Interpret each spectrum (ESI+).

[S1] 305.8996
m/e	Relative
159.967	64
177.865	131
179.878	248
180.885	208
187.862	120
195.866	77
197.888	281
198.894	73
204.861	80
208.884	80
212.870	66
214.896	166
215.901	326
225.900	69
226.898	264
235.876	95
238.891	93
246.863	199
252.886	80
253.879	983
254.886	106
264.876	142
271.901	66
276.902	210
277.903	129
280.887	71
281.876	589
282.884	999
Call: Likely inorganic or metal-containing ion. Confidence 0.80. Elutes at 615 s.

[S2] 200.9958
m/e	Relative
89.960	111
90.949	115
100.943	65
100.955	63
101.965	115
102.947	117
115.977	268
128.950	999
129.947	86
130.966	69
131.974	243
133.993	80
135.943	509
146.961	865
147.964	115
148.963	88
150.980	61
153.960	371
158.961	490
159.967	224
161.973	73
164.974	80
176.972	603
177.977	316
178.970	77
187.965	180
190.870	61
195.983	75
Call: Likely inorganic or metal-containing ion. Confidence 0.80. Elutes at 618 s.

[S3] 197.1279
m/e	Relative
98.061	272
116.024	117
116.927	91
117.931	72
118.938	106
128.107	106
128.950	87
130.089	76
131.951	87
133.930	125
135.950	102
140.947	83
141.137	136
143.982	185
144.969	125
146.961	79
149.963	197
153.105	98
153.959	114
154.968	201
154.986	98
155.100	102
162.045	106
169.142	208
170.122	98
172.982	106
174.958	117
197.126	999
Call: Ion formula probably C10H17N2O2+. This scan alone may not settle the call. Much of the strong signal is not assigned to this ion. Elutes at 619 s.

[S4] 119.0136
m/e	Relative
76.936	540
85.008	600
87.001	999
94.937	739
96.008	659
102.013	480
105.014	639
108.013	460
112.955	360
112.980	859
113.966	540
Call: Likely inorganic or metal-containing ion. This scan alone may not settle the call. Confidence 0.66. Elutes at 619 s.

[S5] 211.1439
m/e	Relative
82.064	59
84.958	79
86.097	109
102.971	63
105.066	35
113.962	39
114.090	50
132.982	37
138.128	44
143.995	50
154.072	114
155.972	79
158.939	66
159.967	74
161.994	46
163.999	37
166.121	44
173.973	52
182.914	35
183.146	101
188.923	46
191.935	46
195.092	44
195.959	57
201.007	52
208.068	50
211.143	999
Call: Tentatively Cyclo(proline-leucine), CC(C)CC1NC(=O)C2CCCN2C1=O or a related isomer (C11H18N2O2, [M+H]+). Elutes at 620 s.

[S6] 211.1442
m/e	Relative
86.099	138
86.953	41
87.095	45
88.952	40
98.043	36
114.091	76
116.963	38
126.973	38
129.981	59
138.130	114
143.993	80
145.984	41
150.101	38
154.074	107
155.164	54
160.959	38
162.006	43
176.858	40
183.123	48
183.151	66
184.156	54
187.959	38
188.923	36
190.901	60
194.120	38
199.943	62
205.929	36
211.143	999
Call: Ion formula probably C11H19N2O2+. Elutes at 621 s.

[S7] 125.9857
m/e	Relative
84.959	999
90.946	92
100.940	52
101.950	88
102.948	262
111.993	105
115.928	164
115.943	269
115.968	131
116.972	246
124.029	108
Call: Likely inorganic or metal-containing ion. Confidence 0.80. Elutes at 621 s.

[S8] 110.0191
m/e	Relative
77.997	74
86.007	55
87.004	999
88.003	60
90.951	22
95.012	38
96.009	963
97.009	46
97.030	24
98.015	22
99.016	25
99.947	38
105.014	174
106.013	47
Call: Probably not a sample metabolite as such: magnesium adduct ion, MgC2H7O2Na+. Confidence 0.81. Elutes at 628 s.

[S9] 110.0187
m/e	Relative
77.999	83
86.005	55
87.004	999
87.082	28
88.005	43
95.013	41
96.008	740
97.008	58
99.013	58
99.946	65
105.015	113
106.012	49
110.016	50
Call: Probably not a sample metabolite as such: magnesium adduct ion, MgC2H7O2Na+. Confidence 0.81. Elutes at 630 s.

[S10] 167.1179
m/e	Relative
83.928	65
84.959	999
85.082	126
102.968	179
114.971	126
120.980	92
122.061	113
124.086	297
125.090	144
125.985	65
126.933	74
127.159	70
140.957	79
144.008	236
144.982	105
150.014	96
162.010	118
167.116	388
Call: Ion formula probably C9H15N2O+. This scan alone may not settle the call. Much of the strong signal is not assigned to this ion. Elutes at 633 s.

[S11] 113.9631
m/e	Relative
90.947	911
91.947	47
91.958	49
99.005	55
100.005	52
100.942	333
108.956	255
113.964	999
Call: Probably not a sample metabolite as such: iron adduct ion, FeC2H4NO+. This scan alone may not settle the call. Confidence 0.94. Elutes at 637 s.

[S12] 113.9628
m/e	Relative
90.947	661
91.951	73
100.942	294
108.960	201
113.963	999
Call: Probably not a sample metabolite as such: iron adduct ion, FeC2H4NO+. This scan alone may not settle the call. Confidence 0.94. Elutes at 638 s.

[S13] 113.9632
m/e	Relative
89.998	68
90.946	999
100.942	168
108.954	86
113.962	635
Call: Probably not a sample metabolite as such: iron adduct ion, FeC2H4NO+. This scan alone may not settle the call. Confidence 0.94. Elutes at 639 s.

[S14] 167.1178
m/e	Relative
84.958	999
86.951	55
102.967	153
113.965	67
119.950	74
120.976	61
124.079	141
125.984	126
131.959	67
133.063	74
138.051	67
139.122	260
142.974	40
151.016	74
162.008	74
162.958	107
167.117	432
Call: Ion formula probably C9H15N2O+. This scan alone may not settle the call. Much of the strong signal is not assigned to this ion. Elutes at 641 s.

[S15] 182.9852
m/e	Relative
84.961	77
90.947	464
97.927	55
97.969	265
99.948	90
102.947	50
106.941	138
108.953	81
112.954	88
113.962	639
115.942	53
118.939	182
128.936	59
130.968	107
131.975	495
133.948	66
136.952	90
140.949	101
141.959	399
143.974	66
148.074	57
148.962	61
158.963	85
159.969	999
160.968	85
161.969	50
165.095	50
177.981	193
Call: Likely inorganic or metal-containing ion. Confidence 0.80. Elutes at 641 s.

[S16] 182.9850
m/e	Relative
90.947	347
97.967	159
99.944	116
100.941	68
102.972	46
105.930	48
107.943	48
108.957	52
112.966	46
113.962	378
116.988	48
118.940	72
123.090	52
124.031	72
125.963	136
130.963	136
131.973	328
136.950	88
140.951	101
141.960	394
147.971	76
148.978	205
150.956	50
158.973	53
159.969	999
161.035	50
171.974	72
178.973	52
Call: Likely inorganic or metal-containing ion. Confidence 0.80. Elutes at 643 s.

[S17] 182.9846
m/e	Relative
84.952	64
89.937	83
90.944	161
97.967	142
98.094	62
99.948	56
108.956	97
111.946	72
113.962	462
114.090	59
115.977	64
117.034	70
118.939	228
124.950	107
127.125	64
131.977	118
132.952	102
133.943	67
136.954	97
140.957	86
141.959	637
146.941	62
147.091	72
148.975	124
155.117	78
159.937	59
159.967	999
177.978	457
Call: Likely inorganic or metal-containing ion. Confidence 0.80. Elutes at 644 s.

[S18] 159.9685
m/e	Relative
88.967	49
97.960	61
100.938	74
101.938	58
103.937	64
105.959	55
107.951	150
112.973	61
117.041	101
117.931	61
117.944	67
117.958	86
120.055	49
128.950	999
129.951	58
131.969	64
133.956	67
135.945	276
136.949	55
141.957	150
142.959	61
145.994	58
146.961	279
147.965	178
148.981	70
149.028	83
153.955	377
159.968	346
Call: Likely inorganic or metal-containing ion. Confidence 0.80. Elutes at 646 s.

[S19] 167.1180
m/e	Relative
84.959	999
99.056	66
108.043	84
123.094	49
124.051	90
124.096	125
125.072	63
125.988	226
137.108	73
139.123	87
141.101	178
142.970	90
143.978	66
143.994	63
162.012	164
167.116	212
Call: Ion formula probably C9H15N2O+. This scan alone may not settle the call. Much of the strong signal is not assigned to this ion. Elutes at 647 s.

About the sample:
Source given for the study: Escherichia coli
MS platform: maXis 4G
Medium: tryptic soy broth
Material: culture supernatant
Extract: solid-phase extraction, methanol eluate
Title: AMG Bloom Attack
